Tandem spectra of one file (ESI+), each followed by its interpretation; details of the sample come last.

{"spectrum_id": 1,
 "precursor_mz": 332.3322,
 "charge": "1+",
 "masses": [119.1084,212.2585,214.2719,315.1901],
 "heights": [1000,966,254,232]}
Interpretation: Ion formula C23H42N+; adduct and structure open. A better scan would help confirm this. Observed at 7.0 min.

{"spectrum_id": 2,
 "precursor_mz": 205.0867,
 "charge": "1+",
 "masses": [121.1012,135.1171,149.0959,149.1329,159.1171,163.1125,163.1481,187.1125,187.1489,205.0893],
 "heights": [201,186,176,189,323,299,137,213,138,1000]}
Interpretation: Tentative composition C12H13O3+. A better scan would help confirm this. Observed at 7.1 min.

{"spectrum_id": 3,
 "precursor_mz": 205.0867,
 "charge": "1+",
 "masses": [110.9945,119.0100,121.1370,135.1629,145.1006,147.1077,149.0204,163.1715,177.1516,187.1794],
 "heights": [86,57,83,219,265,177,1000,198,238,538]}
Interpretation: Ion formula C12H13O3+; adduct and structure open. A better scan would help confirm this. Much of the strong signal is not assigned to this ion. Observed at 7.1 min.

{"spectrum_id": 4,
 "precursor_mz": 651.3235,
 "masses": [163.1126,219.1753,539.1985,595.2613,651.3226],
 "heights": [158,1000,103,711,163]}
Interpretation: Precursor loses C4H8 to 595.2613. Formula candidates: C30H51O15+ 0.88. Top candidate: [M+H]+ of C30H50O15. Under C30H51O15+: peaks explained: 595.2613 C26H43O15+, 539.1985 C22H35O15+, 219.1753 C15H23O+, 163.1126 C11H15O+. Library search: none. Observed at 7.1 min.

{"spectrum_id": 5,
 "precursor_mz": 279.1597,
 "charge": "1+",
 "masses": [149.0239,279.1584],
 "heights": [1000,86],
 "label": ["C8H5O3+ (C8H18O lost)","C16H23O4+ precursor"]}
Interpretation: Tentatively Dibutyl phthalate, CCCCOC(=O)c1ccccc1C(=O)OCCCC or a related isomer (C16H22O4, [M+H]+). (p = 0.51). Observed at 7.2 min.
Candidates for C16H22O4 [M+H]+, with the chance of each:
Dibutyl phthalate, CCCCOC(=O)c1ccccc1C(=O)OCCCC, p=51%
Diisobutyl phthalate, CC(C)COC(=O)c1ccccc1C(=O)OCC(C)C, p=7%
MEHP, CCCCC(CC)COC(=O)c1ccccc1C(=O)O, p=5%
other, p=37%

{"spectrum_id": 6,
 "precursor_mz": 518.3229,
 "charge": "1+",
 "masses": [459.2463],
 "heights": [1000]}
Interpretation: Tentative composition C24H50NNaO7P+. Observed at 7.2 min.

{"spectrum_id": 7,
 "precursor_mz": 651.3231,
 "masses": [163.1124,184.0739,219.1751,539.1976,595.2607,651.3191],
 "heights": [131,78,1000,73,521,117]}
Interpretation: Precursor loses C4H8 to 595.2607. Formula candidates: C30H51O15+ 0.89. Top candidate: [M+H]+ of C30H50O15. Under C30H51O15+: main product ions: 595.2607 C26H43O15+, 539.1976 C22H35O15+, 219.1751 C15H23O+, 163.1124 C11H15O+. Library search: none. Observed at 7.2 min.

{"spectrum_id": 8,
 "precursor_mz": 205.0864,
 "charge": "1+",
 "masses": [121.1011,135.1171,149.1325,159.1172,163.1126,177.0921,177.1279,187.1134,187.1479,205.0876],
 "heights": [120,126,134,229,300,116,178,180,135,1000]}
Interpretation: Tentative composition C12H13O3+. A better scan would help confirm this. Observed at 7.3 min.

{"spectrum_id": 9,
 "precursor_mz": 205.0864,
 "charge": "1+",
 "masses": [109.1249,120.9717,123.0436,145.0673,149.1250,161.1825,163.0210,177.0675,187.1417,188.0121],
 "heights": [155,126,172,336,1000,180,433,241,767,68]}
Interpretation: Tentative composition C12H13O3+. A better scan would help confirm this. Much of the strong signal is not assigned to this ion. Observed at 7.3 min.

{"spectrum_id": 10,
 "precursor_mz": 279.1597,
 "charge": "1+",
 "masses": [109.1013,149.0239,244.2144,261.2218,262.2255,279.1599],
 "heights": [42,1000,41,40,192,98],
 "label": ["C8H13+ (C8H10O4 lost)","C8H5O3+ (C8H18O lost)","","","","C16H23O4+ precursor"]}
Interpretation: Tentatively Dibutyl phthalate, CCCCOC(=O)c1ccccc1C(=O)OCCCC or a related isomer (C16H22O4, [M+H]+). (p = 0.50). Observed at 7.4 min.
Candidates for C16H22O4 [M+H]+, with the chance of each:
Dibutyl phthalate, CCCCOC(=O)c1ccccc1C(=O)OCCCC, p=50%
Diisobutyl phthalate, CC(C)COC(=O)c1ccccc1C(=O)OCC(C)C, p=7%
MEHP, CCCCC(CC)COC(=O)c1ccccc1C(=O)O, p=5%
other, p=38%

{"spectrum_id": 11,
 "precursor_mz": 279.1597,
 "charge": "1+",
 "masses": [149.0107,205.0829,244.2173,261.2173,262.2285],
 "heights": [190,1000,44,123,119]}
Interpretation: Tentative composition C16H23O4+. A better scan would help confirm this. Much of the strong signal is not assigned to this ion. Observed at 7.4 min.

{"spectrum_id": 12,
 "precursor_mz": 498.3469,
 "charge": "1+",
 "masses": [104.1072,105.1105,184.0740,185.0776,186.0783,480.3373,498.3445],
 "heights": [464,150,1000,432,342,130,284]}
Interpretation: Tentative composition C24H51NO7P+. What was isolated is the M+2 isotope of that ion. (p = 0.85). Observed at 7.5 min.

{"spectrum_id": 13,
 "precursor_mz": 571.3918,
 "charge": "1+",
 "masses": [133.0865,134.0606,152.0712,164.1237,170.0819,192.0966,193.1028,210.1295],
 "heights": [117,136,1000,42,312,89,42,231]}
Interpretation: Fragments with one fitting formula: 170.0819 C8H12NO3+, 152.0712 C8H10NO2+, 133.0865 C6H13O3+. No formula scored well. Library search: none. Observed at 7.5 min.

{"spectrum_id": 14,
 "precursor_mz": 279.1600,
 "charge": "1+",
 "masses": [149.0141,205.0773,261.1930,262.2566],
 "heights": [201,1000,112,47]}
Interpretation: Ion formula C16H23O4+; adduct and structure open. A better scan would help confirm this. Much of the strong signal is not assigned to this ion. Observed at 7.6 min.

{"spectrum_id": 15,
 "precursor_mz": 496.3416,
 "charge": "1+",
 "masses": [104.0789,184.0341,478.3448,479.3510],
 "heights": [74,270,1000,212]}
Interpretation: Tentative composition C24H51NO7P+. A better scan would help confirm this. Much of the strong signal is not assigned to this ion. Observed at 7.6 min.

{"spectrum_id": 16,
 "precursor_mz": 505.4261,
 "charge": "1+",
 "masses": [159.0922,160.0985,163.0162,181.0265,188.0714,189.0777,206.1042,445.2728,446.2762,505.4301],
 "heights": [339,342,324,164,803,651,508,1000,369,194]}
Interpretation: Tentative composition C32H57O4+. The call may need more than this one scan. Observed at 7.7 min.

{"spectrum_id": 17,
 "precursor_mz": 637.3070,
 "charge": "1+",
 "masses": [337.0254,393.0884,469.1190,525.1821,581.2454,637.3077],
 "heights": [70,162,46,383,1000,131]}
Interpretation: Precursor loses C4H8 to 581.2454. Formula candidates: C29H49O15+ 0.74; C27H50NaO15+ 0.20. Top candidate: [M+H]+ of C29H48O15. Under C29H49O15+: assigned ions: 581.2454 C25H41O15+, 525.1821 C21H33O15+, 469.1190 C17H25O15+, 393.0884 C11H21O15+, 337.0254 C7H13O15+. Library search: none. Observed at 7.8 min.

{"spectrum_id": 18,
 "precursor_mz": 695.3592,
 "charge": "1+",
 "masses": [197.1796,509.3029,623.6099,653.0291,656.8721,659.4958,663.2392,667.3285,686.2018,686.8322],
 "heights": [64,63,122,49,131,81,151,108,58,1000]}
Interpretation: Tentative composition C35H57N2O8P2+. Another ion of the same compound would help confirm this. Much of the strong signal is not assigned to this ion. Observed at 7.9 min.

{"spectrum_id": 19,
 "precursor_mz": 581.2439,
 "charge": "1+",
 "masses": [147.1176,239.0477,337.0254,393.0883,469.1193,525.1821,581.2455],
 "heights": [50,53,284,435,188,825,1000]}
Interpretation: Precursor loses C4H8 to 525.1821. Fragments with one fitting formula: 147.1176 C11H15+. Formula candidates: C29H43O8P2+ 0.33. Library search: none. Observed at 8.0 min.

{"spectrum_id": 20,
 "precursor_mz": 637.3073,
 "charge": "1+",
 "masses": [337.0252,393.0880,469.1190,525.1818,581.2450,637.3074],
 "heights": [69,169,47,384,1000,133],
 "label": ["C11H15O8P2+","C15H23O8P2+","C21H27O8P2+ (C12H24 lost)","C25H35O8P2+ (C8H16 lost)","C29H43O8P2+ (C4H8 lost)","C33H51O8P2+ precursor"]}
Interpretation: Tentative composition C33H51O8P2+. Another ion of the same compound would help confirm this. (p = 0.75). Observed at 8.1 min.

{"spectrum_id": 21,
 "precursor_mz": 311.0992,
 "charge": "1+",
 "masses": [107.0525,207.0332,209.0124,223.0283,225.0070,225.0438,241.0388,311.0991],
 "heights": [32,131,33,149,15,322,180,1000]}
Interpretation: Likely siloxane background ion. (p = 0.95). Observed at 8.2 min.

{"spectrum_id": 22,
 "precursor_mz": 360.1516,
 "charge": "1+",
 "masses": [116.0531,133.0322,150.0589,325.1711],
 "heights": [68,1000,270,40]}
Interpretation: Formula candidates: C16H27ClN3O2S+ 0.13. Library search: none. Observed at 8.3 min.

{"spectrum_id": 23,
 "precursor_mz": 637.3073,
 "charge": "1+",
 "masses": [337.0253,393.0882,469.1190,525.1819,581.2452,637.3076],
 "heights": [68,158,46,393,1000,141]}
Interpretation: Precursor loses C4H8 to 581.2452. Formula candidates: C29H49O15+ 0.85. Top candidate: [M+H]+ of C29H48O15. Under C29H49O15+: main product ions: 581.2452 C25H41O15+, 525.1819 C21H33O15+, 469.1190 C17H25O15+, 393.0882 C11H21O15+, 337.0253 C7H13O15+. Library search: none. Observed at 8.3 min.

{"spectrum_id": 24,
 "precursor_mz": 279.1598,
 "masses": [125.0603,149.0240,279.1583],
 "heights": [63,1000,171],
 "label": ["C7H9O2+ (C9H14O2 lost)","C8H5O3+ (C8H18O lost)","C16H23O4+ precursor"]}
Interpretation: Tentatively Dibutyl phthalate, CCCCOC(=O)c1ccccc1C(=O)OCCCC or a related isomer (C16H22O4, [M+H]+). Likely class: Benzene and substituted derivatives. (p = 0.51). Observed at 8.3 min.
Candidates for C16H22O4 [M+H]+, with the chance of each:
Dibutyl phthalate, CCCCOC(=O)c1ccccc1C(=O)OCCCC, p=51%
Diisobutyl phthalate, CC(C)COC(=O)c1ccccc1C(=O)OCC(C)C, p=7%
MEHP, CCCCC(CC)COC(=O)c1ccccc1C(=O)O, p=5%
other, p=37%

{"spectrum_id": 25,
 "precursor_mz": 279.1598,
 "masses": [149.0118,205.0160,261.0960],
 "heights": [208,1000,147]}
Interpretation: Ion formula C16H23O4+; adduct and structure open. A better scan would help confirm this. Much of the strong signal is not assigned to this ion. Observed at 8.4 min.

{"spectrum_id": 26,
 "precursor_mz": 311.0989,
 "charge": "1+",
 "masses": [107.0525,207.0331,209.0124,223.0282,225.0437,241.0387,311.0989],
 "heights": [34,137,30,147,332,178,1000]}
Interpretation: Likely siloxane background ion. (p = 0.95). Observed at 8.4 min.

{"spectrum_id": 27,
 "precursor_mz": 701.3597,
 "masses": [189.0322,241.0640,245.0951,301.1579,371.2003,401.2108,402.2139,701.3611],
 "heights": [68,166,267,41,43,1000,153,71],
 "label": ["C7H10O4P+","C11H14O4P+","C11H18O4P+","C15H26O4P+","C19H32O5P+","C20H34O6P+","","C35H59O10P2+ precursor"]}
Interpretation: Tentative composition C35H59O10P2+. (p = 0.75). Observed at 8.4 min.

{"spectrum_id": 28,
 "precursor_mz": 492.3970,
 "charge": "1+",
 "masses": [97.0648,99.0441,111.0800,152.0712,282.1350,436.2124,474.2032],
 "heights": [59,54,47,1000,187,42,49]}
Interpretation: Fragments with one fitting formula: 152.0712 C8H10NO2+, 99.0441 C5H7O2+, 97.0648 C6H9O+. Formula candidates: C30H55NO2P+ 0.09. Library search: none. Observed at 8.5 min.

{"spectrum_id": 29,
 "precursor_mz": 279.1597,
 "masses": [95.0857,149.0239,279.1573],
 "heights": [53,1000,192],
 "label": ["C7H11+ (C9H12O4 lost)","C8H5O3+ (C8H18O lost)","C16H23O4+ precursor"]}
Interpretation: Tentatively Dibutyl phthalate, CCCCOC(=O)c1ccccc1C(=O)OCCCC or a related isomer (C16H22O4, [M+H]+). Likely class: Benzene and substituted derivatives. (p = 0.52). Observed at 8.5 min.
Candidates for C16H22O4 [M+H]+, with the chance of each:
Dibutyl phthalate, CCCCOC(=O)c1ccccc1C(=O)OCCCC, p=52%
Diisobutyl phthalate, CC(C)COC(=O)c1ccccc1C(=O)OCC(C)C, p=7%
MEHP, CCCCC(CC)COC(=O)c1ccccc1C(=O)O, p=5%
other, p=36%

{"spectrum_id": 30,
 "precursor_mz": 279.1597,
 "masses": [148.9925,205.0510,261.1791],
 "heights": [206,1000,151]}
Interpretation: Ion formula C16H23O4+; adduct and structure open. A better scan would help confirm this. Much of the strong signal is not assigned to this ion. Observed at 8.6 min.

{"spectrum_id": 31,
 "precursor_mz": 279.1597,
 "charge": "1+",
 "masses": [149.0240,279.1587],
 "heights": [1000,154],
 "label": ["C8H5O3+ (C8H18O lost)","C16H23O4+ precursor"]}
Interpretation: Tentatively Dibutyl phthalate, CCCCOC(=O)c1ccccc1C(=O)OCCCC or a related isomer (C16H22O4, [M+H]+). Likely class: Benzene and substituted derivatives. (p = 0.51). Observed at 8.8 min.
Candidates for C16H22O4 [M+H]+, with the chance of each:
Dibutyl phthalate, CCCCOC(=O)c1ccccc1C(=O)OCCCC, p=51%
Diisobutyl phthalate, CC(C)COC(=O)c1ccccc1C(=O)OCC(C)C, p=7%
MEHP, CCCCC(CC)COC(=O)c1ccccc1C(=O)O, p=5%
other, p=37%

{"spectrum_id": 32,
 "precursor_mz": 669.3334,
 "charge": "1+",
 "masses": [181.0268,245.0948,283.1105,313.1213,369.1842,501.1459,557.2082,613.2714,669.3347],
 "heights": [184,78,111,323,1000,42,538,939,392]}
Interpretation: Precursor loses C4H8 to 613.2714. Formula candidates: C34H55O9P2+ 0.17. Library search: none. Observed at 8.8 min.

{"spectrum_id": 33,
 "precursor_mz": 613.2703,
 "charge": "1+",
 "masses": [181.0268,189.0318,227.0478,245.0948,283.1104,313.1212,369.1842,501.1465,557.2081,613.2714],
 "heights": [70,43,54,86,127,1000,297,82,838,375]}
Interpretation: Precursor loses C4H8 to 557.2081. Formula candidates: C30H47O9P2+ 0.34. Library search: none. Observed at 8.9 min.

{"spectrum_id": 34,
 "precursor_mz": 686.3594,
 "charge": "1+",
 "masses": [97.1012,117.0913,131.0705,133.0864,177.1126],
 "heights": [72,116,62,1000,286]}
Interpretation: Fragments with one fitting formula: 133.0864 C6H13O3+, 131.0705 C6H11O3+, 117.0913 C6H13O2+, 97.1012 C7H13+. No formula scored well. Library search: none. Observed at 8.9 min.

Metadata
MS platform: LTQ Velos ETD
Run type: pooled QC
Method: lipidomics LC-MS/MS positive mode
Title: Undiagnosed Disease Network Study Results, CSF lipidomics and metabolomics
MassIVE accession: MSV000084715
